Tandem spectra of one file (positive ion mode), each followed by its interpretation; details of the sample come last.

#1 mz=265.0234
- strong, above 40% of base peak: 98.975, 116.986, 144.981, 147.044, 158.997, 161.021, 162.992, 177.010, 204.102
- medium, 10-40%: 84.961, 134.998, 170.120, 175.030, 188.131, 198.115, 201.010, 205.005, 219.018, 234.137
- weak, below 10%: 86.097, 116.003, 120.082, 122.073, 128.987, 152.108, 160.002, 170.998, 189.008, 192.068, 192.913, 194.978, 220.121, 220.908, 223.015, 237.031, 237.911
Reads as calcium adduct ion (CaC7H13O8+). This scan alone may not settle the call. Eluted at 35 s.

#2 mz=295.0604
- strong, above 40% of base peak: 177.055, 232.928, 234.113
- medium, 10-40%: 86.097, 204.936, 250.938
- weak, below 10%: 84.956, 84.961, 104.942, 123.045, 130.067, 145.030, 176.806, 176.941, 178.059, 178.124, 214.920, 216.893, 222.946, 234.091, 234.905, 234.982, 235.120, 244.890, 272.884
Likely inorganic or metal-containing ion. This scan alone may not settle the call. Eluted at 66 s.

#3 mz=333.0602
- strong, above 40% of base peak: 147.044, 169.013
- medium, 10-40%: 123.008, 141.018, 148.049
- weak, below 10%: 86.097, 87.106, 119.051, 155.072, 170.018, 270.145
Likely formula C16H12O8 ([M+H]+, ion C16H13O8+). Eluted at 89 s.
Ranked candidates for C16H12O8 [M+H]+: O=C(O)C=Cc1ccc(OC(=O)c2cc(O)c(O)c(O)c2O)cc1 (in silico), p=17%; something else, p=83%
Assigned peaks: 169.013 = C7H5O5+ (C9H8O3 lost); 147.044 = C9H7O2+ (C7H6O6 lost); 141.018 = C6H5O4+ (C10H8O4 lost)

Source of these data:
Source: Zea mays
Acquired on: Q-Exactive
Study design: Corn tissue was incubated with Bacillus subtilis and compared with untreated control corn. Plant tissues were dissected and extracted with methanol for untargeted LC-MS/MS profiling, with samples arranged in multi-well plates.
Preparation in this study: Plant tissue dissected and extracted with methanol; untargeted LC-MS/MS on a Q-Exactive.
Material: corn plant tissue
Extract: methanol
Treatment: untreated control
Project: Corn-Bacillus Interaction V
Tags: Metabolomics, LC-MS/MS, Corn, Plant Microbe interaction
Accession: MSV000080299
